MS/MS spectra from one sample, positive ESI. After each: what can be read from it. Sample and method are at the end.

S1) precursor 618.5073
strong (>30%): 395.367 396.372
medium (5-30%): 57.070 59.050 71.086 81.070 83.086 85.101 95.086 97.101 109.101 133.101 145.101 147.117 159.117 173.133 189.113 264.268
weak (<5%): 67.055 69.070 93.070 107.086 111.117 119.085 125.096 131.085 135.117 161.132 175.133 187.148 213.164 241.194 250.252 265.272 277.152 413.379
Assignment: Likely formula C38H64O5 ([M+NH4]+, ion C38H68NO5+). tR 6.4 min.
Assigned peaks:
57.070 = C4H9+
59.050 = C3H7O+
71.086 = C5H11+
81.070 = C6H9+
83.086 = C6H11+
85.101 = C6H13+
95.086 = C7H11+
97.101 = C7H13+
109.101 = C8H13+
111.117 = C8H15+
133.101 = C10H13+
145.101 = C11H13+
147.117 = C11H15+
159.117 = C12H15+
161.132 = C12H17+
173.133 = C13H17+
189.113 = C9H17O4+
264.268 = C18H34N+
395.367 = C29H47+
413.379 = C29H49O+

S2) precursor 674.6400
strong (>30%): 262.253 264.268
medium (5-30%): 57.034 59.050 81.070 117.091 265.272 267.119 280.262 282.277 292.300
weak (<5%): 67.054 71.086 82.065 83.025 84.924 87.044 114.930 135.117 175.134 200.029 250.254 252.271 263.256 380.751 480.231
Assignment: A weak lead: Cer 44:3;O2, C44H83NO3, [M+H]+. tR 7.1 min.
Assigned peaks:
57.034 = C3H5O+
59.050 = C3H7O+
81.070 = C6H9+
87.044 = C4H7O2+
117.091 = C6H13O2+
250.254 = C17H32N+
262.253 = C18H32N+
264.268 = C18H34N+
280.262 = C18H34NO+
282.277 = C18H36NO+
292.300 = C20H38N+

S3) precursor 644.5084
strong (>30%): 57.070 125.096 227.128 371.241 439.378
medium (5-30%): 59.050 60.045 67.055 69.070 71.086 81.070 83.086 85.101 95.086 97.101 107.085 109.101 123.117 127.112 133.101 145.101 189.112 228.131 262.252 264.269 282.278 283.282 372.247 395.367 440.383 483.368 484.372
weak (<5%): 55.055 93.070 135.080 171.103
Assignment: Likely formula C36H66O8 ([M+NH4]+, ion C36H70NO8+). Likely class: Glycerolipids. tR 6.2 min.
Assigned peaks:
55.055 = C4H7+
57.070 = C4H9+
59.050 = C3H7O+
67.055 = C5H7+
69.070 = C5H9+
71.086 = C5H11+
81.070 = C6H9+
83.086 = C6H11+
85.101 = C6H13+
93.070 = C7H9+
95.086 = C7H11+
97.101 = C7H13+
107.085 = C8H11+
109.101 = C8H13+
123.117 = C9H15+
125.096 = C8H13O+
127.112 = C8H15O+
133.101 = C10H13+
135.080 = C9H11O+
145.101 = C11H13+
171.103 = C9H15O3+
189.112 = C9H17O4+
227.128 = C12H19O4+
262.252 = C18H32N+
264.269 = C18H34N+
282.278 = C18H36NO+
371.241 = C20H35O6+
439.378 = C27H51O4+
483.368 = C28H51O6+

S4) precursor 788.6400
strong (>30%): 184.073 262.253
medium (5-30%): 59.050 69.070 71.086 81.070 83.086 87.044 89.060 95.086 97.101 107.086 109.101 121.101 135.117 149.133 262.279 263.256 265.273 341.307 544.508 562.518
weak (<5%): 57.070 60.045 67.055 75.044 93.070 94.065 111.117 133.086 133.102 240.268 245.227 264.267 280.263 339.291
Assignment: Small ions: 149.133 C11H17+, 135.117 C10H15+, 121.101 C9H13+, 109.101 C8H13+, 107.086 C8H11+, 97.101 C7H13+, 95.086 C7H11+, 89.060 C4H9O2+, 87.044 C4H7O2+, 83.086 C6H11+, 81.070 C6H9+, 71.086 C5H11+, 69.070 C5H9+, 59.050 C3H7O+. tR 6.3 min.

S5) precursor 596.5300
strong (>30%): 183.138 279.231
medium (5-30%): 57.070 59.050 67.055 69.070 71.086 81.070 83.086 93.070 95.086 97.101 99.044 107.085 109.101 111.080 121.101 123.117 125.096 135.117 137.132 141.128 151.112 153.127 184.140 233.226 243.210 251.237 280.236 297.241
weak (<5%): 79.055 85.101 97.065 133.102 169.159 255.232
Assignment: Likely formula C36H66O5 ([M+NH4]+, ion C36H70NO5+). tR 6.5 min.
Assigned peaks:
57.070 = C4H9+
59.050 = C3H7O+
67.055 = C5H7+
69.070 = C5H9+
71.086 = C5H11+
79.055 = C6H7+
81.070 = C6H9+
83.086 = C6H11+
93.070 = C7H9+
95.086 = C7H11+
97.065 = C6H9O+
97.101 = C7H13+
99.044 = C5H7O2+
107.085 = C8H11+
109.101 = C8H13+
111.080 = C7H11O+
121.101 = C9H13+
123.117 = C9H15+
125.096 = C8H13O+
135.117 = C10H15+
137.132 = C10H17+
141.128 = C9H17O+
151.112 = C10H15O+
153.127 = C10H17O+
169.159 = C11H21O+
183.138 = C11H19O2+
233.226 = C17H29+
243.210 = C18H27+
251.237 = C17H31O+
255.232 = C16H31O2+
279.231 = C18H31O2+
297.241 = C18H33O3+

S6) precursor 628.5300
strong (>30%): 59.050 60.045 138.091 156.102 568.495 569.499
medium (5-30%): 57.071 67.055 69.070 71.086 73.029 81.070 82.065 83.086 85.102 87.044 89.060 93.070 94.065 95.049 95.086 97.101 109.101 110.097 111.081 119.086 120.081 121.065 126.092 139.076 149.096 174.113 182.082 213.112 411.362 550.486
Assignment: Small ions: 120.081 C8H10N+, 119.086 C9H11+, 110.097 C7H12N+, 109.101 C8H13+, 97.101 C7H13+, 95.086 C7H11+, 94.065 C6H8N+, 93.070 C7H9+, 89.060 C4H9O2+, 87.044 C4H7O2+, 85.102 C6H13+, 83.086 C6H11+, 82.065 C5H8N+, 81.070 C6H9+, 73.029 C3H5O2+, 71.086 C5H11+, 69.070 C5H9+, 67.055 C5H7+, 60.045 C2H6NO+, 59.050 C3H7O+, 57.071 C4H9+. Commonly read as 89.060 (polyethylene glycol unit), though other structures fit. tR 6.1 min.

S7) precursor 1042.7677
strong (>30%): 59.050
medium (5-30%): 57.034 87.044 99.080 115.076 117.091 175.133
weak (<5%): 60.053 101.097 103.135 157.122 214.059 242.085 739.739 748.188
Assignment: Small ions: 87.044 C4H7O2+, 59.050 C3H7O+, 57.034 C3H5O+. tR 6.5 min.

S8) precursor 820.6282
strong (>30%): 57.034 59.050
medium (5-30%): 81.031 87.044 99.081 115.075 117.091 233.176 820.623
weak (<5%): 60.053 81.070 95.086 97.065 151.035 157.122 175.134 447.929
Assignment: A weak lead: HexCer 40:2;O3, C46H87NO9, [M+Na]+. This ion alone may not settle the call. tR 7.5 min.
Assigned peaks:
57.034 = C3H5O+
59.050 = C3H7O+
81.031 = C3H6NaO+
87.044 = C4H7O2+
99.081 = C6H11O+
115.075 = C6H11O2+
117.091 = C6H13O2+
175.134 = C9H19O3+
233.176 = C12H25O4+
820.623 = precursor

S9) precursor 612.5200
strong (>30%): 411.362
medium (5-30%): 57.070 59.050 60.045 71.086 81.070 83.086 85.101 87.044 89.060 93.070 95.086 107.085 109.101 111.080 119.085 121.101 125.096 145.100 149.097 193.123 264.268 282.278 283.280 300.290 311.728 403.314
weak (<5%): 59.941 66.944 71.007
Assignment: Small ions: 149.097 C10H13O+, 121.101 C9H13+, 119.085 C9H11+, 109.101 C8H13+, 107.085 C8H11+, 95.086 C7H11+, 93.070 C7H9+, 89.060 C4H9O2+, 87.044 C4H7O2+, 85.101 C6H13+, 83.086 C6H11+, 81.070 C6H9+, 71.086 C5H11+, 60.045 C2H6NO+, 59.050 C3H7O+, 57.070 C4H9+. Commonly read as 89.060 (polyethylene glycol unit), though other structures fit. tR 6.4 min.

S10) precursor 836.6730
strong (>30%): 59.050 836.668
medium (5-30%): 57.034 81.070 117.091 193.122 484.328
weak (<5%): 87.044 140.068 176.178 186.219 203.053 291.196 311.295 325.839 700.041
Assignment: Small ions: 87.044 C4H7O2+, 81.070 C6H9+, 59.050 C3H7O+, 57.034 C3H5O+. tR 6.7 min.

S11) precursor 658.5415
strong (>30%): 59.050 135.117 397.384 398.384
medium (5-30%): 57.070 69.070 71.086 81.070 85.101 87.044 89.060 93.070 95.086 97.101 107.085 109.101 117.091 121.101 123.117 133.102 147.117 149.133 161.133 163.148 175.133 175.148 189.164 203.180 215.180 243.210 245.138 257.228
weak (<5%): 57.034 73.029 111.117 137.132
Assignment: Best ion formula, uncertain: C41H72NO5+. tR 7.4 min.
Assigned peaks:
57.034 = C3H5O+
57.070 = C4H9+
59.050 = C3H7O+
69.070 = C5H9+
71.086 = C5H11+
73.029 = C3H5O2+
81.070 = C6H9+
85.101 = C6H13+
87.044 = C4H7O2+
93.070 = C7H9+
95.086 = C7H11+
97.101 = C7H13+
107.085 = C8H11+
109.101 = C8H13+
111.117 = C8H15+
117.091 = C6H13O2+
121.101 = C9H13+
123.117 = C9H15+
133.102 = C10H13+
135.117 = C10H15+
137.132 = C10H17+
147.117 = C11H15+
149.133 = C11H17+
161.133 = C12H17+
163.148 = C12H19+
175.133 = C9H19O3+
175.148 = C13H19+
189.164 = C14H21+
203.180 = C15H23+
215.180 = C16H23+
243.210 = C18H27+
245.138 = C12H21O5+
257.228 = C19H29+
397.384 = C29H49+

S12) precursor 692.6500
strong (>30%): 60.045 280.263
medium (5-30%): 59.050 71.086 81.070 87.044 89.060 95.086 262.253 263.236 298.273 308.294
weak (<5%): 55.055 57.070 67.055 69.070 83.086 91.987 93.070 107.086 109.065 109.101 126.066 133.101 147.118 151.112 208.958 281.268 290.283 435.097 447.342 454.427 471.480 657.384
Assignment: Small ions: 95.086 C7H11+, 89.060 C4H9O2+, 87.044 C4H7O2+, 81.070 C6H9+, 71.086 C5H11+, 60.045 C2H6NO+, 59.050 C3H7O+. Ranked ion formulas (unconfirmed): C44H86NO4+ (score 0.45, explains 94%). tR 6.3 min.

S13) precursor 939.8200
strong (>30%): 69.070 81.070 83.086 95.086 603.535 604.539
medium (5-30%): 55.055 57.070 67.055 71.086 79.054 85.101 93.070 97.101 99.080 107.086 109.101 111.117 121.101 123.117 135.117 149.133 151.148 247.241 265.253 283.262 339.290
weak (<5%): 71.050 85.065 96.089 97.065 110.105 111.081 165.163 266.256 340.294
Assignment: Small ions: 151.148 C11H19+, 149.133 C11H17+, 135.117 C10H15+, 123.117 C9H15+, 121.101 C9H13+, 111.117 C8H15+, 109.101 C8H13+, 107.086 C8H11+, 97.101 C7H13+, 95.086 C7H11+, 93.070 C7H9+, 85.101 C6H13+, 83.086 C6H11+, 81.070 C6H9+, 79.054 C6H7+, 71.086 C5H11+, 69.070 C5H9+, 67.055 C5H7+, 57.070 C4H9+, 55.055 C4H7+. tR 7.4 min.

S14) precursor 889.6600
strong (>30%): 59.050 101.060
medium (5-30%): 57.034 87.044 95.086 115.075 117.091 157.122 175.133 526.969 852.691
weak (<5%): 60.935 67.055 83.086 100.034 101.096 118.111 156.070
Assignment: Small ions: 95.086 C7H11+, 87.044 C4H7O2+, 59.050 C3H7O+, 57.034 C3H5O+. tR 6.8 min.

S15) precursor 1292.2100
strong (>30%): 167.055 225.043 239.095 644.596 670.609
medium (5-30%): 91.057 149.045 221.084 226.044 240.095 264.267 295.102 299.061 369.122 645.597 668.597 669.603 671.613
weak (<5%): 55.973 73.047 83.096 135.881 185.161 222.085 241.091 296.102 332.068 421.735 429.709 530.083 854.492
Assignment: Best ion formula, uncertain: C84H159N2O6+. This ion alone may not settle the call. Some main peaks are unassigned, so the spectrum may be mixed. tR 7.1 min.

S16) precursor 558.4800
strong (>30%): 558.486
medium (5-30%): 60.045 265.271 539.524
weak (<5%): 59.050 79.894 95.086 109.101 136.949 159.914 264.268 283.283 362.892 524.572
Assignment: Small ions: 109.101 C8H13+, 95.086 C7H11+, 60.045 C2H6NO+, 59.050 C3H7O+. tR 6.6 min.

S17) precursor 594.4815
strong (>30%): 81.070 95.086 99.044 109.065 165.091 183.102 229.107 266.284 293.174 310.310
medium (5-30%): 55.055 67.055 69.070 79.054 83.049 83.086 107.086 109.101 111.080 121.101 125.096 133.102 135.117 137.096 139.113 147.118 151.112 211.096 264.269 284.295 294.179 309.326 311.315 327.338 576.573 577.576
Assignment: Small ions: 147.118 C11H15+, 139.113 C9H15O+, 135.117 C10H15+, 133.102 C10H13+, 121.101 C9H13+, 109.101 C8H13+, 107.086 C8H11+, 95.086 C7H11+, 83.086 C6H11+, 81.070 C6H9+, 79.054 C6H7+, 69.070 C5H9+, 67.055 C5H7+, 55.055 C4H7+. tR 6.3 min.

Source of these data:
Source: Homo sapiens
Instrument: Q Exactive
Study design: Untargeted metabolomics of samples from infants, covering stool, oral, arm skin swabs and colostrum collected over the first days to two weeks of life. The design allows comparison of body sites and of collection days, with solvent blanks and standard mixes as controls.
This injection: material: feces; extract: ethanol-water (9:1); method: C18 reverse phase, positive ESI, Q Exactive; time: day 4
MassIVE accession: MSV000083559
